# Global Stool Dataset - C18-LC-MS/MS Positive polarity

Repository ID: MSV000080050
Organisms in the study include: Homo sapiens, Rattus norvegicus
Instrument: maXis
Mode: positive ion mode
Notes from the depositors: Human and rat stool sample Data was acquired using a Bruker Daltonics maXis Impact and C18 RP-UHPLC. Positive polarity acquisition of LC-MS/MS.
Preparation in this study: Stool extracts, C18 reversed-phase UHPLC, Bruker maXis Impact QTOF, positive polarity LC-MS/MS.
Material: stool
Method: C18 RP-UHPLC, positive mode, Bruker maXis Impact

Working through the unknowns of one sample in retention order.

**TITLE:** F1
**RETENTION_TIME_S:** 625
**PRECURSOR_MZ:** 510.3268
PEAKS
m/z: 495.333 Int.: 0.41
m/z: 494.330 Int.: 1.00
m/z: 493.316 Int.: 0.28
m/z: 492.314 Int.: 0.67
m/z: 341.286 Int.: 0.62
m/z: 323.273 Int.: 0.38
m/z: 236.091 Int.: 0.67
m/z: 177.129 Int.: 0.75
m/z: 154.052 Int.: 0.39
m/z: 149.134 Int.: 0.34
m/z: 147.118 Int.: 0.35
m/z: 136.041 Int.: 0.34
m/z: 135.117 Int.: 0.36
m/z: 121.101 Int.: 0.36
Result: Mass differences fit H2O to 492.314. By mass alone: 135.117 C10H15+, 121.101 C9H13+. No formula scored well. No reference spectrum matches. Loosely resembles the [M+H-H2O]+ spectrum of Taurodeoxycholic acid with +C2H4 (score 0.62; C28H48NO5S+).

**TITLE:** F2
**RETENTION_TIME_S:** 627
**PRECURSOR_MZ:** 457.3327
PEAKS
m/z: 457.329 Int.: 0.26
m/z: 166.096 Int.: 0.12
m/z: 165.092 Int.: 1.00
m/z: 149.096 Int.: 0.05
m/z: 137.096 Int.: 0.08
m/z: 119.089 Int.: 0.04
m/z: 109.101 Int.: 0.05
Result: Ion formula probably C29H45O4+.

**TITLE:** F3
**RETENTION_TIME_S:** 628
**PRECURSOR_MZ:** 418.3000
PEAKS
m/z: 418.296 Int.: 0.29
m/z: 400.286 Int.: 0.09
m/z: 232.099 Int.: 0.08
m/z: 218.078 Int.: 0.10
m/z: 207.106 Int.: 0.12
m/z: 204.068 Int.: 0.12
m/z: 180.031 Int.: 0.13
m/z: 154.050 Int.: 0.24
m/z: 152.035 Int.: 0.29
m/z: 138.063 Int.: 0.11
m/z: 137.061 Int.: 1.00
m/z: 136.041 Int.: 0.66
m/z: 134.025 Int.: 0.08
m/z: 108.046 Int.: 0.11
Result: By mass alone: 137.061 C8H9O2+. No formula scored well. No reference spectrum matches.

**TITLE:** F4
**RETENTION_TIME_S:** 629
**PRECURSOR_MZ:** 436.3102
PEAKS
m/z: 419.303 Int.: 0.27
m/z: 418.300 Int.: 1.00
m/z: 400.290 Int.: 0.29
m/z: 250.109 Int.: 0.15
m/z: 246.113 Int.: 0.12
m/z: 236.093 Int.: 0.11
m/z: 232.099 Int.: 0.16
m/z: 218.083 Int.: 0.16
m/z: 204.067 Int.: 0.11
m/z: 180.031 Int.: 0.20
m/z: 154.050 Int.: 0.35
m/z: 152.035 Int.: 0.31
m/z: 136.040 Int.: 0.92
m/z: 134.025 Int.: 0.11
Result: Mass differences fit H2O to 418.300, 2 H2O to 400.290. Tentative formulas, best first: C22H46NO5S+ (score 0.25, explains 81%). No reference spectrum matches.

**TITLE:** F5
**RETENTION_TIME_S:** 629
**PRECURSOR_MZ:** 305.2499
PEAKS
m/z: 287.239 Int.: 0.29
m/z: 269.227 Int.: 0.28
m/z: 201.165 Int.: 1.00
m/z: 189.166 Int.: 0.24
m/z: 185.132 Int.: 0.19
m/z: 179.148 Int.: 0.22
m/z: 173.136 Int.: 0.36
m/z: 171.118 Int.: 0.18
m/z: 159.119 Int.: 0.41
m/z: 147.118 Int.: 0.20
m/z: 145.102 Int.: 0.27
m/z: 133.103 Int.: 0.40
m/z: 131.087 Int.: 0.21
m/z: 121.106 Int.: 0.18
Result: The ion is C20H33O2+. A better scan would help confirm this.

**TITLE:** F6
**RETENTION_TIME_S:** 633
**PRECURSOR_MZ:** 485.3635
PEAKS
m/z: 485.364 Int.: 1.00 = C31H49O4+ precursor
m/z: 473.159 Int.: 0.03
m/z: 443.341 Int.: 0.04
m/z: 333.192 Int.: 0.04
m/z: 322.284 Int.: 0.03
m/z: 321.277 Int.: 0.31 = C21H37O2+
m/z: 317.252 Int.: 0.03
m/z: 247.126 Int.: 0.02
m/z: 187.147 Int.: 0.03 = C14H19+
m/z: 177.065 Int.: 0.03
m/z: 167.106 Int.: 0.04 = C10H15O2+
m/z: 165.090 Int.: 0.03 = C10H13O2+
m/z: 159.117 Int.: 0.03 = C12H15+
m/z: 133.103 Int.: 0.03
Result: Ion formula probably C31H49O4+. A better scan would help confirm this. Confidence 0.70.

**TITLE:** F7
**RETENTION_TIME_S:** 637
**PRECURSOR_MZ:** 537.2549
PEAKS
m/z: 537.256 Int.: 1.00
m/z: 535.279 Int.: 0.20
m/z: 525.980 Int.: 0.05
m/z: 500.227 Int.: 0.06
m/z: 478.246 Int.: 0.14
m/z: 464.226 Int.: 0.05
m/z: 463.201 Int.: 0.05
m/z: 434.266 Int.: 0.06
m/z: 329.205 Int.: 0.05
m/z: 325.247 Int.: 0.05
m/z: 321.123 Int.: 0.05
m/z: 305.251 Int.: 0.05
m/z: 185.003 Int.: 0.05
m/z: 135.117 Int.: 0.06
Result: By mass alone: 135.117 C10H15+. No formula scored well. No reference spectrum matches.

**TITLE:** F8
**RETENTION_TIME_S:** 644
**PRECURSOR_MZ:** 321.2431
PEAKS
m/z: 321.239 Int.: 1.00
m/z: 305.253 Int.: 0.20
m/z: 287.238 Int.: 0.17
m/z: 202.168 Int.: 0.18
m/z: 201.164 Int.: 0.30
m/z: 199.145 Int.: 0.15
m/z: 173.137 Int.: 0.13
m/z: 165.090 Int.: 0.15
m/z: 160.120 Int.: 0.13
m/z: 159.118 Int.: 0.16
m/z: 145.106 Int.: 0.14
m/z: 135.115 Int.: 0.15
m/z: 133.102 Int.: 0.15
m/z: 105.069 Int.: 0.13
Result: The ion is C20H33O3+.
